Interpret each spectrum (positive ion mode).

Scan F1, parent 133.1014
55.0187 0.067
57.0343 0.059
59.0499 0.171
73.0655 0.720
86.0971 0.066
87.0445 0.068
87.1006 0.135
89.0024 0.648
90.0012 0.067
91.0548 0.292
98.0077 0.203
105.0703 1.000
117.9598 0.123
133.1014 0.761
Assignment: Composition C10H13+; not identified further. Possibly formed in the source. RT 964 s.

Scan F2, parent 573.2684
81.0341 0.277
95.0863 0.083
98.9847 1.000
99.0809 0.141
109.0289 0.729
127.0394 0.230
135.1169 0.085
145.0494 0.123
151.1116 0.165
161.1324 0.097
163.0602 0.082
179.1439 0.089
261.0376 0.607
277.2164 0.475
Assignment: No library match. No formula scored well. By mass alone: 135.1169 C10H15+, 127.0394 C6H7O3+, 109.0289 C6H5O2+, 99.0809 C6H11O+, 81.0341 C5H5O+. RT 965 s.

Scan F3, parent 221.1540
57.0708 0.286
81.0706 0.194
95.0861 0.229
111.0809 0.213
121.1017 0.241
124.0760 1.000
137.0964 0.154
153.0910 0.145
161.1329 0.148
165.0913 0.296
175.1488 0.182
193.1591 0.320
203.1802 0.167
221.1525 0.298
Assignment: Peaks explained: 193.1591 C13H21O+, 165.0913 C10H13O2+, 57.0708 C4H9+. Ion C14H21O2+, likely [M+H]+ of C14H20O2; structure open. Estimated probability 0.75. RT 966 s.
Candidates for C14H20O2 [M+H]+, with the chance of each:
2,6-Di-tert-butyl-1,4-benzoquinone, CC(C)(C)C1=CC(=O)C=C(C(C)(C)C)C1=O: 0.28
3,5-Di-tert-butyl-o-benzoquinone, CC(C)(C)C1=CC(=O)C(=O)C(C(C)(C)C)=C1: 0.07
CC(C)(C)C1=CC(=O)C(C(C)(C)C)=CC1=O: 0.05
none of these: 0.60

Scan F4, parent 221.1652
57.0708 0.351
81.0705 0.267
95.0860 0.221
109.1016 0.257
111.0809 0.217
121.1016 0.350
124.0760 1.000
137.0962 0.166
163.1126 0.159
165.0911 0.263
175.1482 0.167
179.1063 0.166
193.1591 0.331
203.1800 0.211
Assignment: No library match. Candidate ion formulas, none certain: C13H21N2O+ (78% of fragment height). The first would be C13H20N2O as [M+H]+. If C13H21N2O+: fragments: 124.0760 C7H10NO+, 121.1016 C9H13+, 109.1016 C8H13+, 95.0860 C7H11+, 81.0705 C6H9+, 57.0708 C4H9+. RT 967 s.

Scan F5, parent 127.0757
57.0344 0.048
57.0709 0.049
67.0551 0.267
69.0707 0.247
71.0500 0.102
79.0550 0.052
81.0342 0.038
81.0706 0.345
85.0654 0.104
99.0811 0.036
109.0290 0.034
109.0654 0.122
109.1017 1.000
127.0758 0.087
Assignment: Main product ions: 109.0654 C7H9O+, 85.0654 C5H9O+, 81.0706 C6H9+, 71.0500 C4H7O+, 69.0707 C5H9+, 67.0551 C5H7+. Ion C7H11O2+, likely [M+H]+ of C7H10O2; structure open. Estimated probability 0.88. RT 969 s.

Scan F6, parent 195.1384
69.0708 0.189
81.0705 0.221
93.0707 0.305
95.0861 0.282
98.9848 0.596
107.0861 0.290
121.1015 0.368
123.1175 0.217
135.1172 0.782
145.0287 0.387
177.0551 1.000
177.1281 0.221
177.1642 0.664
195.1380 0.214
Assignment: Main product ions: 135.1172 C10H15+, 121.1015 C9H13+. Composition C12H19O2+; not identified further. Estimated probability 1.00. RT 971 s.

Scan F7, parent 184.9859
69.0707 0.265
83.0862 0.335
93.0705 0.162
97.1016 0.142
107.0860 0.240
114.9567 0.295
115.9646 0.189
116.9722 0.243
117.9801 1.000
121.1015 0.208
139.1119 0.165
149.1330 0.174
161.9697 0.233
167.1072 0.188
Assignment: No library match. No formula scored well. RT 972 s.

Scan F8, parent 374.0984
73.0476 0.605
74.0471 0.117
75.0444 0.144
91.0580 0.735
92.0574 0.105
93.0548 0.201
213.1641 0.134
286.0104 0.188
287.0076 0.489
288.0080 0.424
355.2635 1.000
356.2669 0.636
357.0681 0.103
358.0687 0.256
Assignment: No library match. No formula scored well. By mass alone: 93.0548 C3H9O3+, 75.0444 C3H7O2+. RT 972 s.

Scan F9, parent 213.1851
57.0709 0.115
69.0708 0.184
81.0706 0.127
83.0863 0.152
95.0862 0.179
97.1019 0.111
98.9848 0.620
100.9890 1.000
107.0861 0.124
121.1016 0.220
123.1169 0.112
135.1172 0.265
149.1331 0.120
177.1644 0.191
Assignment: Fragment formulas: 177.1644 C13H21+, 135.1172 C10H15+, 95.0862 C7H11+, 69.0708 C5H9+. Ion C13H25O2+, likely [M+H]+ of C13H24O2; structure open. Some main peaks are unassigned, so the spectrum may be mixed. RT 972 s.

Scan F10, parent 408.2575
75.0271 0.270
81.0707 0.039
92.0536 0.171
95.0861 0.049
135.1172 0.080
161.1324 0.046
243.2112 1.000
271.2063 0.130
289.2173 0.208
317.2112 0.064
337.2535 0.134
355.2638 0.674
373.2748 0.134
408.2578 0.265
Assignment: Fragment formulas: 289.2173 C19H29O2+, 243.2112 C18H27+, 92.0536 C3H10NS+, 75.0271 C3H7S+. Best ion formula, uncertain: C23H38NO3S+. Estimated probability 0.57. RT 973 s.
Candidates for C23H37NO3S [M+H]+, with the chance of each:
CSCCNC(=O)C1CC23CCC4C(C)(C(=O)O)CCCC4(C)C2CCC1C3 (in silico): 0.11
none of these: 0.89

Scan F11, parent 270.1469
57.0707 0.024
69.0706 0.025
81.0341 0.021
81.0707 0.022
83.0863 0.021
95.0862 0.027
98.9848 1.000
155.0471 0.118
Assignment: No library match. Candidate ion formulas, none certain: C10H25NO5P+ (100% of fragment height). RT 973 s.

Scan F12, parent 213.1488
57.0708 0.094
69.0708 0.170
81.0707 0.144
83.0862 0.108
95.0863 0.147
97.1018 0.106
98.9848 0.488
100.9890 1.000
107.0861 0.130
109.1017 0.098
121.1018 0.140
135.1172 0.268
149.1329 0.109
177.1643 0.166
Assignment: Fragment formulas: 135.1172 C10H15+, 95.0863 C7H11+, 69.0708 C5H9+. Ion C12H21O3+, likely [M+H]+ of C12H20O3; structure open. Some main peaks are unassigned, so the spectrum may be mixed. RT 973 s.

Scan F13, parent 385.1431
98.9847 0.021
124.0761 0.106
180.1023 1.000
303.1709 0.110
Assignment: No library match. Candidate ion formulas, none certain: C17H25N2O6S+ (92% of fragment height). By mass alone: 124.0761 C7H10NO+. RT 974 s.

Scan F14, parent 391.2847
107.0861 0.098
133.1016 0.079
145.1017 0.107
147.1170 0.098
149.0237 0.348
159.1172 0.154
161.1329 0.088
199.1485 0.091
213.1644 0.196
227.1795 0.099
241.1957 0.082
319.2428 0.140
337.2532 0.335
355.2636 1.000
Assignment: Main product ions: 355.2636 C24H35O2+, 337.2532 C24H33O+, 319.2428 C24H31+, 213.1644 C16H21+, 159.1172 C12H15+, 149.0237 C8H5O3+. Likely 12-Ketolithocholic acid, CC(CCC(=O)O)C1CCC2C3CCC4CC(O)CCC4(C)C3CC(=O)C12C or a close isomer (C24H38O4, [M+H]+). Class: Steroids and steroid derivatives. Estimated probability 0.73. RT 975 s.
Candidates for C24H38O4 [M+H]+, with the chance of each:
12-Ketolithocholic acid, CC(CCC(=O)O)C1CCC2C3CCC4CC(O)CCC4(C)C3CC(=O)C12C: 0.28
3beta-Hydroxy-11-oxo-5beta-cholan-24-oic Acid, CC(CCC(=O)O)C1CCC2C3CCC4CC(O)CCC4(C)C3C(=O)CC12C: 0.12
3alpha,7beta-Dihydroxy-5beta-chol-22-en-24-oic Acid, CC(C=CC(=O)O)C1CCC2C3C(O)CC4CC(O)CCC4(C)C3CCC12C: 0.06
7beta-Hydroxy-12-oxo-5beta-cholan-24-oic Acid, CC(CCC(=O)O)C1CCC2C3C(O)CC4CCCCC4(C)C3CC(=O)C12C: 0.05
none of these: 0.49

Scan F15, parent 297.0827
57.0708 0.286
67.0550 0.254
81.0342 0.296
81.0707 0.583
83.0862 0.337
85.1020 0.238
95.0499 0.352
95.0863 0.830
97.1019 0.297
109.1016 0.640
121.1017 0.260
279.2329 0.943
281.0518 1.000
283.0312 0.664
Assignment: Likely metal adduct ion. This scan alone may not settle the call. Estimated probability 0.78. RT 975 s.

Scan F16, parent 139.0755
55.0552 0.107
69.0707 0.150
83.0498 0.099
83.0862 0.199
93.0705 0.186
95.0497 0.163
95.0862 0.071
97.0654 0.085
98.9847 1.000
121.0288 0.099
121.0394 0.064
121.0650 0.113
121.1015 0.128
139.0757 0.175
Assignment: Peaks explained: 121.0650 C8H9O+, 95.0497 C6H7O+, 93.0705 C7H9+, 83.0862 C6H11+, 69.0707 C5H9+, 55.0552 C4H7+. Ion C8H11O2+, likely [M+H]+ of C8H10O2; structure open. RT 975 s.

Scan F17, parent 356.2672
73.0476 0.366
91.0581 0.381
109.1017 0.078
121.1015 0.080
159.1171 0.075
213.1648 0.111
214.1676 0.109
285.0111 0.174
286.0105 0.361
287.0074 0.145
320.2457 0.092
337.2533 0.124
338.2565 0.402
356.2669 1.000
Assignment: Composition C24H35O2+; not identified further. What was isolated is the M+1 isotope of that ion. RT 978 s.

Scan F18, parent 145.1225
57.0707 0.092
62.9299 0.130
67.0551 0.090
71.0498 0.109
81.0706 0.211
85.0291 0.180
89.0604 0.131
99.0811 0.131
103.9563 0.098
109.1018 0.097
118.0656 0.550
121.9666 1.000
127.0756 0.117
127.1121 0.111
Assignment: Peaks explained: 127.1121 C8H15O+, 99.0811 C6H11O+, 81.0706 C6H9+. Ion C8H17O2+, likely [M+H]+ of C8H16O2; structure open. Some main peaks are unassigned, so the spectrum may be mixed. RT 978 s.

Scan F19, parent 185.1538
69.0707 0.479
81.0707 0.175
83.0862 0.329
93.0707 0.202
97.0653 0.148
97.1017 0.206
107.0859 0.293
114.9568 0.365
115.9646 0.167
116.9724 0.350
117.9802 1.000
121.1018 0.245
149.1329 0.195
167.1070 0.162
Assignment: Fragment formulas: 107.0859 C8H11+, 83.0862 C6H11+, 69.0707 C5H9+. Ion C11H21O2+, likely [M+H]+ of C11H20O2; structure open. Estimated probability 0.95. RT 979 s.

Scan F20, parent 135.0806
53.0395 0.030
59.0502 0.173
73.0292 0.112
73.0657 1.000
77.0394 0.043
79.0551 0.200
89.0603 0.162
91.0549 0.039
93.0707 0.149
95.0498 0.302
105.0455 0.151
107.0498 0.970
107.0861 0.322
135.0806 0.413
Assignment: Main product ions: 107.0861 C8H11+, 107.0498 C7H7O+, 95.0498 C6H7O+, 79.0551 C6H7+. Composition C9H11O+; not identified further. Estimated probability 1.00. RT 980 s.

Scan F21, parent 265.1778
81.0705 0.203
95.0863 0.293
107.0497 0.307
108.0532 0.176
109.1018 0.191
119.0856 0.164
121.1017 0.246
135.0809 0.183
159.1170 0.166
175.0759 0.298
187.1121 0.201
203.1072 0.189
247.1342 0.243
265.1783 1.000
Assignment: Assigned ions: 121.1017 C9H13+, 107.0497 C7H7O+, 95.0863 C7H11+, 81.0705 C6H9+. Best ion formula, uncertain: C14H26NaO3+. Estimated probability 0.81. RT 982 s.

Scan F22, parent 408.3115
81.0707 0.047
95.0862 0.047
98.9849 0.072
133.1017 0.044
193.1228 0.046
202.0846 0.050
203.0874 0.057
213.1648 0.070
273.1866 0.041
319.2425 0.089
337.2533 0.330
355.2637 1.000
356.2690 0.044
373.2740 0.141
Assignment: Peaks explained: 373.2740 C24H37O3+, 355.2637 C24H35O2+, 337.2533 C24H33O+, 319.2425 C24H31+, 213.1648 C16H21+, 81.0707 C6H9+. [M+NH4]+ of C24H38O4; a weak lead is 7alpha-hydroxy-3-oxo-5beta-cholan-24-oate, CC(CCC(=O)O)C1CCC2C3C(O)CC4CC(=O)CCC4(C)C3CCC12C or something close to it. Class: Steroids and steroid derivatives. Estimated probability 0.67. RT 983 s.
Candidates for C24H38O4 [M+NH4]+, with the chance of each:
Apocholic acid, CC(CCC(=O)O)C1CCC2=C3CCC4CC(O)CCC4(C)C3CC(O)C21C: 0.30
7alpha-hydroxy-3-oxo-5beta-cholan-24-oate, CC(CCC(=O)O)C1CCC2C3C(O)CC4CC(=O)CCC4(C)C3CCC12C: 0.12
none of these: 0.58

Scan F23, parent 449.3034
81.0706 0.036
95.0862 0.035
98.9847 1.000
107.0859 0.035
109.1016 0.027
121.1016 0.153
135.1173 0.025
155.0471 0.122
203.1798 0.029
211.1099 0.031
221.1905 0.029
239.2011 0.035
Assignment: Main product ions: 155.0471 C4H12O4P+, 121.1016 C9H13+, 98.9847 H4O4P+. Best ion formula, uncertain: C23H46O6P+. Estimated probability 0.58. RT 984 s.

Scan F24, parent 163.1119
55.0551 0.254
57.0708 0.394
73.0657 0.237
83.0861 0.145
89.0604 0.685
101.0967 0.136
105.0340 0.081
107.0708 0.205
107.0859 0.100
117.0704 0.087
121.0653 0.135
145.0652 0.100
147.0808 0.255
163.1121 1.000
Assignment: Peaks explained: 147.0808 C10H11O+, 57.0708 C4H9+, 55.0551 C4H7+. Composition C11H15O+; not identified further. Estimated probability 0.97. RT 984 s.

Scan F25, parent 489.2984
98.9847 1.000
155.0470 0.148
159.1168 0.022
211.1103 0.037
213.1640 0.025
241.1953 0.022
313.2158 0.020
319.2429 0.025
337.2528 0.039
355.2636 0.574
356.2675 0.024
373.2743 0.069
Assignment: Fragments: 373.2743 C24H37O3+, 155.0470 C4H12O4P+, 98.9847 H4O4P+. Best ion formula, uncertain: C25H46O7P+. Estimated probability 0.51. RT 984 s.

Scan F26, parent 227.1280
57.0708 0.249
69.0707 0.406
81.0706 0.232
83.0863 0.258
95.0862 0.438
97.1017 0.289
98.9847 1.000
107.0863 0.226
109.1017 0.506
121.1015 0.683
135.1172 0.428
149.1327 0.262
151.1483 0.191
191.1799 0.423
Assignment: Peaks explained: 121.1015 C9H13+, 109.1017 C8H13+, 95.0862 C7H11+. Ion C12H19O4+, likely [M+H]+ of C12H18O4; structure open. Estimated probability 0.90. RT 984 s.

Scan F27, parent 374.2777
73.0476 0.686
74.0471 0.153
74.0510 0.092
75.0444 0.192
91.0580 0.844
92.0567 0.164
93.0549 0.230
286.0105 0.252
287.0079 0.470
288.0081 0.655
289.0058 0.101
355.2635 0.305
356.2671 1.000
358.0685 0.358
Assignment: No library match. No formula scored well. By mass alone: 93.0549 C3H9O3+, 75.0444 C3H7O2+. RT 985 s.

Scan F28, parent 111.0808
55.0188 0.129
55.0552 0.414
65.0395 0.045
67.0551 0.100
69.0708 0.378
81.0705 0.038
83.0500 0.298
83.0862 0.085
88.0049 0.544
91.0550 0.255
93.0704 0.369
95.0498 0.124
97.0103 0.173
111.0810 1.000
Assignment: Peaks explained: 95.0498 C6H7O+, 93.0704 C7H9+, 83.0500 C5H7O+, 69.0708 C5H9+, 55.0552 C4H7+, 55.0188 C3H3O+. Ion C7H11O+, likely [M+H]+ of C7H10O; structure open. Estimated probability 0.82. RT 987 s.
Candidates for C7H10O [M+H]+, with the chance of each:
3-cyclohexene-1-carboxaldehyde, O=CC1CC=CCC1: 0.19
none of these: 0.81

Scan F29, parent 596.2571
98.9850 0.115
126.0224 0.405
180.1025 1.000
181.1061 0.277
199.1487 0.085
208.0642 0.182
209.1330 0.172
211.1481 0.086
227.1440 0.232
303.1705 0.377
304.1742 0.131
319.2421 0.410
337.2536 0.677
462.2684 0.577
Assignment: [M+H]+ of C26H45NO10S2; a weak lead is 3-Sulfocholyltaurine, CC(CCC(=O)NCCS(=O)(=O)O)C1CCC2C3C(O)CC4CC(OS(=O)(=O)O)CCC4(C)C3CC(O)C12C or something close to it. Class: Steroids and steroid derivatives. Estimated probability 0.51. RT 988 s.
Candidates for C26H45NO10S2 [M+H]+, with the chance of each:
3-Sulfocholyltaurine, CC(CCC(=O)NCCS(=O)(=O)O)C1CCC2C3C(O)CC4CC(OS(=O)(=O)O)CCC4(C)C3CC(O)C12C: 0.34
CC(CCC(=O)NCCS(=O)(=O)O)C1CCC2C3C(OS(=O)(=O)O)CC4CC(O)CCC4(C)C3CC(O)C12C: 0.06
none of these: 0.60

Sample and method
Organism or sample type: Mus musculus
MS platform: Q-Exactive
Study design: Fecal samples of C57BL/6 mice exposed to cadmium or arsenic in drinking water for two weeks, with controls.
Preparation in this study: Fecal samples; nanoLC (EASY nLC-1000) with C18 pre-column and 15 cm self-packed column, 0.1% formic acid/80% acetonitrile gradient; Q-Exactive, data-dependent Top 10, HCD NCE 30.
Sample metadata: medium: drinking water; method: nanoLC Q-Exactive positive DDA; material: feces; strain: C57BL/6; time: 2 weeks exposure
Title: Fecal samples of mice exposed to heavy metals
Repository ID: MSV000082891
